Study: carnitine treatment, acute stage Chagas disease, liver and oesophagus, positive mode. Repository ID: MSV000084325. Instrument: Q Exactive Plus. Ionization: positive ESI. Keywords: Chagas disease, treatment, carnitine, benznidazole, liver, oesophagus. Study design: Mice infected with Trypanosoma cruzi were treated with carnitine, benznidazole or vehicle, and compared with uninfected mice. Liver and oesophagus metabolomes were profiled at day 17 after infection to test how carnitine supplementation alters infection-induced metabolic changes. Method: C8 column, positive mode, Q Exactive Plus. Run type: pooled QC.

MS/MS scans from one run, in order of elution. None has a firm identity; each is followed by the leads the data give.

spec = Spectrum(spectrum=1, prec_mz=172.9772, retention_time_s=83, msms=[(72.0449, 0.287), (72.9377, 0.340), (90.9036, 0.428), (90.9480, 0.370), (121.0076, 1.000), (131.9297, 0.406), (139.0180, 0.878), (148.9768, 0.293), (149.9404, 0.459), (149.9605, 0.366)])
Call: Unassigned.

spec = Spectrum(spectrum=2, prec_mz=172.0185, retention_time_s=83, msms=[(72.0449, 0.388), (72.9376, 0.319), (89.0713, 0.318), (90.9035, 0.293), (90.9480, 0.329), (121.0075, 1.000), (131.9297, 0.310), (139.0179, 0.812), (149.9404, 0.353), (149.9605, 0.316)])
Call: Low-mass fragments fit 72.0449 C3H6NO+.

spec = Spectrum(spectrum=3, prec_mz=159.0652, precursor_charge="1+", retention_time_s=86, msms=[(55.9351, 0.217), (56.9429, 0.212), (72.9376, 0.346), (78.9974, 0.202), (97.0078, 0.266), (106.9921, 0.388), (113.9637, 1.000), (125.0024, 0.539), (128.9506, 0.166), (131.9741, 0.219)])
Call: Ion formula probably C7H11O4+. This spectrum alone may not be enough to confirm it. Some main peaks are unassigned, so the spectrum may be mixed.

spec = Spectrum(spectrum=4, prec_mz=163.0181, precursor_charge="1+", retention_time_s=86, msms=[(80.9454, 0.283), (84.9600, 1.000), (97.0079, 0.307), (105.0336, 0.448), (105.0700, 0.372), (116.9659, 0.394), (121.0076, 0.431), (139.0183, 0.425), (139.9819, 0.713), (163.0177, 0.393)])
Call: Neutral losses: C2H2O to 121.0076.

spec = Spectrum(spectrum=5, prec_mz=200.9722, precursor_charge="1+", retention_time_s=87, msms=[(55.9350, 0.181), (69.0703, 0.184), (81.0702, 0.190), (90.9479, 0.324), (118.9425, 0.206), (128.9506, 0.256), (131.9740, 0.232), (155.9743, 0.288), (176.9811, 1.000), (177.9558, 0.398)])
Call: Reads as inorganic or metal-containing ion.

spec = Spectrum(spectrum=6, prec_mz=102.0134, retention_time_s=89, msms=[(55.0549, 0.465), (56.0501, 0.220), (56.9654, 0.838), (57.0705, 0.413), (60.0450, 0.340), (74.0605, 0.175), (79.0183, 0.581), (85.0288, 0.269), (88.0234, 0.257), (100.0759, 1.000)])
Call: No confident match or formula.

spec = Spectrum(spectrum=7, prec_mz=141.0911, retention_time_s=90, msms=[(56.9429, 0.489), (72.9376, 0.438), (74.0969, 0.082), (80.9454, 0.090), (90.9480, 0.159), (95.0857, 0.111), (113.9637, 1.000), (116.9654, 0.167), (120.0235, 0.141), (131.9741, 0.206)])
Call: Reads as inorganic or metal-containing ion.

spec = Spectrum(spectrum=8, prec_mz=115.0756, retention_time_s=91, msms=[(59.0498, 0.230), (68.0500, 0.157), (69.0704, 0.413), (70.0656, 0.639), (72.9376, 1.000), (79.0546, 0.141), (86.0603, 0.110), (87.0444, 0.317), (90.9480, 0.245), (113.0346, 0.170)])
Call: Neutral losses: C2H4 to 87.0444, 2 H2O to 79.0546, CH2O2 to 69.0704. Low-mass fragments fit 87.0444 C4H7O2+, 86.0603 C4H8NO+, 70.0656 C4H8N+, 69.0704 C5H9+, 68.0500 C4H6N+, 59.0498 C3H7O+. Commonly read as 70.0656 (proline immonium), though other structures fit.
